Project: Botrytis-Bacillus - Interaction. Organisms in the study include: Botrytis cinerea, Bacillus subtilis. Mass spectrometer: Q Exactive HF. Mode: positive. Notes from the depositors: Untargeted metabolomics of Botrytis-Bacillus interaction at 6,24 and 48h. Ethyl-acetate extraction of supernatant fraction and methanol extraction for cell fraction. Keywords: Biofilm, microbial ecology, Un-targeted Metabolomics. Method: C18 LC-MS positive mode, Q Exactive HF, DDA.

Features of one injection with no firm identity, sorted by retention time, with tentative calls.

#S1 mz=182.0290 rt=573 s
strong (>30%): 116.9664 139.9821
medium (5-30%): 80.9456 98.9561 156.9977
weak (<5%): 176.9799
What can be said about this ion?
Reads as inorganic or metal-containing ion. Confidence 0.80.

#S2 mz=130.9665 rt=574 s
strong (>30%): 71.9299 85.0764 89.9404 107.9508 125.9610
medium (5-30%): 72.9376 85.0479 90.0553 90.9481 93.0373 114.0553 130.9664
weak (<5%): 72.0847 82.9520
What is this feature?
Reads as inorganic or metal-containing ion. Confidence 0.80.

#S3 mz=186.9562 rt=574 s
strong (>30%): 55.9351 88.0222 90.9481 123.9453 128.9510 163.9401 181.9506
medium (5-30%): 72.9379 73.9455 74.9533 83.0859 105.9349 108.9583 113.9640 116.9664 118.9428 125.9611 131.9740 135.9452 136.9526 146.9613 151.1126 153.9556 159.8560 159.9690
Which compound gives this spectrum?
Reads as inorganic or metal-containing ion. Confidence 0.80.

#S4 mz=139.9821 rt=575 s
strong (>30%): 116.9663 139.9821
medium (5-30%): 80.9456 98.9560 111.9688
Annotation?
Reads as inorganic or metal-containing ion. Confidence 0.80.

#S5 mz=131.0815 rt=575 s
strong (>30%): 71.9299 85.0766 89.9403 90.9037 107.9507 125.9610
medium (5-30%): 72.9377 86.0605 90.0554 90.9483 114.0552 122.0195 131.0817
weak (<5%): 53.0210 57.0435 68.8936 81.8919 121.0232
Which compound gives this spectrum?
C5H11N2O2+; most likely C5H10N2O2 as [M+H]+. No structure assigned. Some main peaks are unassigned, so the spectrum may be mixed.

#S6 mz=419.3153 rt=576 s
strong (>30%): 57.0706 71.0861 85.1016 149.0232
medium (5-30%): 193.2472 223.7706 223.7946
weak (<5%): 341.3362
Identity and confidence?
C26H43O4+; most likely C26H42O4 as [M+H]+. No structure assigned. Confidence 0.97.
Peaks: 57.0706 C4H9+; 71.0861 C5H11+; 85.1016 C6H13+; 149.0232 C8H5O3+
Structure candidates for C26H42O4 [M+H]+, most likely first: Diisononyl phthalate, CC(C)CCCCCCOC(=O)c1ccccc1C(=O)OCCCCCCC(C)C 0.30; Bis(3,5,5-trimethylhexyl) phthalate, CC(CCOC(=O)c1ccccc1C(=O)OCCC(C)CC(C)(C)C)CC(C)(C)C 0.05; bis(2,4-dimethylheptyl) benzene-1,2-dicarboxylate, CCCC(C)CC(C)COC(=O)c1ccccc1C(=O)OCC(C)CC(C)CCC 0.03; something else 0.62

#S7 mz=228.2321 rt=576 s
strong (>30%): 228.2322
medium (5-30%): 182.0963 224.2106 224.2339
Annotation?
Composition C14H30NO+; not identified further. A better scan would help confirm this.

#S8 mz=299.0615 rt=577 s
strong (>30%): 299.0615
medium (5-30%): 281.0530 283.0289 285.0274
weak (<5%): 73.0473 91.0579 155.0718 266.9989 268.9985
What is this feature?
Reads as metal adduct ion. Confidence 0.52.
